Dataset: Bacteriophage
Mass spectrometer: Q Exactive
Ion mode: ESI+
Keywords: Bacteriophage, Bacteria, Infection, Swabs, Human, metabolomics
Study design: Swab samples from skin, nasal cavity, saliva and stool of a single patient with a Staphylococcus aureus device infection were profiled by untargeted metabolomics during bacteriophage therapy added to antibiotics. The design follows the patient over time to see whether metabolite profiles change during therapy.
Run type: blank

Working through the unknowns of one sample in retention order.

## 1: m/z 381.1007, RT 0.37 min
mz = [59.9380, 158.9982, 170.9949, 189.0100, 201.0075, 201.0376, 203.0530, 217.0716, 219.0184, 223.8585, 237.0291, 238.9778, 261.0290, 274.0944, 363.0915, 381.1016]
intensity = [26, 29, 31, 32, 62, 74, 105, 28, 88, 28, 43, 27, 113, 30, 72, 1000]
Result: Precursor loses H2O to 363.0915, C6H12O6 to 201.0376. No formula scored well. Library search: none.

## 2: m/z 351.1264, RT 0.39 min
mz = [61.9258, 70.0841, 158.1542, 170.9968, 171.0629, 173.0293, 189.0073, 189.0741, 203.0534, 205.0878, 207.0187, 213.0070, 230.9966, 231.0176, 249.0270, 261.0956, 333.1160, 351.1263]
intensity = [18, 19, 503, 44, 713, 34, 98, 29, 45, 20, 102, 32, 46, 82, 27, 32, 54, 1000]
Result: Precursor loses C6H12O6 to 171.0629. No formula scored well. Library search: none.

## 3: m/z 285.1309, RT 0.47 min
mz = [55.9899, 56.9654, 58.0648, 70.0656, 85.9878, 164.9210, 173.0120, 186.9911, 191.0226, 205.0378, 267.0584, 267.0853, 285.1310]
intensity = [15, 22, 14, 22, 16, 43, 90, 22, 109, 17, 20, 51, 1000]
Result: By mass alone: 70.0656 C4H8N+, 58.0648 C3H8N+. Commonly read as 70.0656 (proline immonium), though other structures fit. No formula scored well. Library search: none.

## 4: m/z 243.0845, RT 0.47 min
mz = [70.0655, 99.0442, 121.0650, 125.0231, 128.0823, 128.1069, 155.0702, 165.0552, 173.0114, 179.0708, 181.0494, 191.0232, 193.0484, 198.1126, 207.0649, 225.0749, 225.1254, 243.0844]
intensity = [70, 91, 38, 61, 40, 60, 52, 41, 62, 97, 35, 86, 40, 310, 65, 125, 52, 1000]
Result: Precursor loses H2O to 225.0749. By mass alone: 155.0702 C8H11O3+, 128.0823 C5H10N3O+, 125.0231 C6H5O3+, 99.0442 C5H7O2+, 70.0655 C4H8N+. Commonly read as 70.0655 (proline immonium), though other structures fit. No formula scored well. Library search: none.

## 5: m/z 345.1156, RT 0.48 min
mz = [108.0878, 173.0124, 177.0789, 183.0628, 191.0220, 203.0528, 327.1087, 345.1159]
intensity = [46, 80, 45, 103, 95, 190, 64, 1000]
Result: Tentative composition C13H22NaO9+.

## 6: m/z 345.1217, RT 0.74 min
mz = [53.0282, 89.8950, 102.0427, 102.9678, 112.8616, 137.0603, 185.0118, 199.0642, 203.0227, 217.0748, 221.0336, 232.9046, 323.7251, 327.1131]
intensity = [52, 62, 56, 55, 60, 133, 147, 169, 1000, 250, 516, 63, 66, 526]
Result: Precursor loses C6H10O4 to 199.0642. Formula candidates: C12H27O7P2+, score 0.59. Top candidate: [M+H]+ of C12H26O7P2. Under C12H27O7P2+: assigned ions: 327.1131 C12H25O6P2+, 221.0336 C4H15O6P2+, 217.0748 C6H19O4P2+, 203.0227 C4H13O5P2+, 199.0642 C6H17O3P2+, 137.0603 C8H9O2+. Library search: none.

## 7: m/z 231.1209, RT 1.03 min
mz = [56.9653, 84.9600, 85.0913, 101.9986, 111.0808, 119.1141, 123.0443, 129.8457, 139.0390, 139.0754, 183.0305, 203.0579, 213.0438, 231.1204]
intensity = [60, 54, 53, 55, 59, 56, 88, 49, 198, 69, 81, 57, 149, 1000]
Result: Tentative composition C9H20NaO5+. This ion alone may not settle the call.

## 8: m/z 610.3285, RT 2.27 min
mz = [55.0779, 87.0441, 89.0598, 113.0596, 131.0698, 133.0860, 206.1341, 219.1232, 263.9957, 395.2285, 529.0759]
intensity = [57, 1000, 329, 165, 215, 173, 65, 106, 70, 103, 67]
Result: By mass alone: 133.0860 C6H13O3+, 113.0596 C6H9O2+, 89.0598 C4H9O2+, 87.0441 C4H7O2+. Commonly read as 133.0860 (polyethylene glycol unit), 89.0598 (polyethylene glycol unit), though other structures fit. No formula scored well. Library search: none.

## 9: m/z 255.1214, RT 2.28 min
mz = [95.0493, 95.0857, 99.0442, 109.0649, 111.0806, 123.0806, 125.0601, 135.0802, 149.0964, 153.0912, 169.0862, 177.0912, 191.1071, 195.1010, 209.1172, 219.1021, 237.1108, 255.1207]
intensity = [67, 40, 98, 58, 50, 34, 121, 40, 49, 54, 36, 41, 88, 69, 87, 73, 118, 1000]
ann = ["C6H7O+", "C7H11+", "C5H7O2+", "C7H9O+", "C7H11O+", "C8H11O+", "C7H9O2+", "C9H11O+", "C10H13O+", "C9H13O2+", "C9H13O3+", "C11H13O2+", "", "C11H15O3+", "", "", "C11H18NaO4+", "C11H20NaO5+ precursor"]
Result: Tentative composition C11H20NaO5+. This spectrum alone may not be enough to confirm it. Estimated probability 0.51.

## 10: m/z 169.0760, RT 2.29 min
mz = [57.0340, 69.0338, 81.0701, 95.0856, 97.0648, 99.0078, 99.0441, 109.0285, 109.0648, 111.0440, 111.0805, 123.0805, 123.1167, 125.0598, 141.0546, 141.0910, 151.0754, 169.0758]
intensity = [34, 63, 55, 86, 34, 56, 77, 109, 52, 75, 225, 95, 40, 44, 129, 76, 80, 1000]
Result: By mass alone: 95.0856 C7H11+. No formula scored well. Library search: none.

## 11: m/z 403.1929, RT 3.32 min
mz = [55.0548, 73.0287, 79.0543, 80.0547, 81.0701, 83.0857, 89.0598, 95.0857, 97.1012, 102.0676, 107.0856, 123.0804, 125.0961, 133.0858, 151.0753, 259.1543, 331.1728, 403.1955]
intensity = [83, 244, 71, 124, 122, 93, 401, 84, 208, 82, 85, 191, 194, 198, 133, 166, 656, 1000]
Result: By mass alone: 133.0858 C6H13O3+, 125.0961 C8H13O+, 123.0804 C8H11O+, 107.0856 C8H11+, 97.1012 C7H13+, 95.0857 C7H11+, 89.0598 C4H9O2+, 83.0857 C6H11+, 81.0701 C6H9+, 79.0543 C6H7+, 73.0287 C3H5O2+, 55.0548 C4H7+. Commonly read as 133.0858 (polyethylene glycol unit), 89.0598 (polyethylene glycol unit), though other structures fit. No formula scored well. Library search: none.

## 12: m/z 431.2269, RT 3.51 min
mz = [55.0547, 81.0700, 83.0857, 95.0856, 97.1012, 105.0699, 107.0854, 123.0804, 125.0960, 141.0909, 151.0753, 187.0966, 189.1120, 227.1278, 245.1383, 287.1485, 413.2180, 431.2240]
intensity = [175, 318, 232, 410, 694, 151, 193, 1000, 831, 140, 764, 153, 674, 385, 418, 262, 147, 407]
ann = ["C4H7+", "C6H9+", "C6H11+", "C7H11+", "C7H13+", "C8H9+", "C8H11+", "C8H11O+", "C8H13O+", "C8H13O2+", "C9H11O2+", "C9H15O4+", "C9H17O4+", "C12H19O4+", "C12H21O5+", "C14H23O6+", "C21H33O8+", "C21H35O9+ precursor"]
Result: Tentative composition C21H35O9+.

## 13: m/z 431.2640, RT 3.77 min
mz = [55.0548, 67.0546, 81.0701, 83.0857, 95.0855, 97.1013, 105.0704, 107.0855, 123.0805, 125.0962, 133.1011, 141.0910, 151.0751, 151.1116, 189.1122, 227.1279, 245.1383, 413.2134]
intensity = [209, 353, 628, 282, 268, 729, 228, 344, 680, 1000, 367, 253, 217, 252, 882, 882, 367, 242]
ann = ["C4H7+", "C5H7+", "C6H9+", "C6H11+", "C7H11+", "C7H13+", "C8H9+", "C8H11+", "C8H11O+", "C8H13O+", "C10H13+", "C8H13O2+", "C9H11O2+", "C10H15O+", "C9H17O4+", "C12H19O4+", "C12H21O5+", ""]
Result: Tentative composition C22H39O8+. Estimated probability 0.83.

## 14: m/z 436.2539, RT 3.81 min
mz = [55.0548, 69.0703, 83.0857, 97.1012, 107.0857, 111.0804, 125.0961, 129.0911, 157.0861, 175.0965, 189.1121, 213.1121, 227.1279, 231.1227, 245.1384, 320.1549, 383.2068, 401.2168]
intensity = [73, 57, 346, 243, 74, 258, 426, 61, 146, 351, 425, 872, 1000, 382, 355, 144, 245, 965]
ann = ["C4H7+", "C5H9+", "C6H11+", "C7H13+", "C8H11+", "C7H11O+", "C8H13O+", "C7H13O2+", "C8H13O3+", "C8H15O4+", "C9H17O4+", "C11H17O4+", "C12H19O4+", "C11H19O5+", "C12H21O5+", "", "C20H31O7+", "C20H33O8+"]
Result: Tentative composition C20H38NO9+.

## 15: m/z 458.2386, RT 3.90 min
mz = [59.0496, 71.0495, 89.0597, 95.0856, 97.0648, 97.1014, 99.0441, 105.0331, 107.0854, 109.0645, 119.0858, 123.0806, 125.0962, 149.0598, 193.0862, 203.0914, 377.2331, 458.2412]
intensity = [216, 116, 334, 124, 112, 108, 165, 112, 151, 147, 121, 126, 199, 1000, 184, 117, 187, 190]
ann = ["C3H7O+", "C4H7O+", "C4H9O2+", "C7H11+", "C6H9O+", "C7H13+", "C5H7O2+", "C7H5O+", "C8H11+", "C7H9O+", "C9H11+", "C8H11O+", "C8H13O+", "C9H9O2+", "C11H13O3+", "C9H15O5+", "", "C22H36NO9+ precursor"]
Result: Tentative composition C22H36NO9+. Estimated probability 0.61.
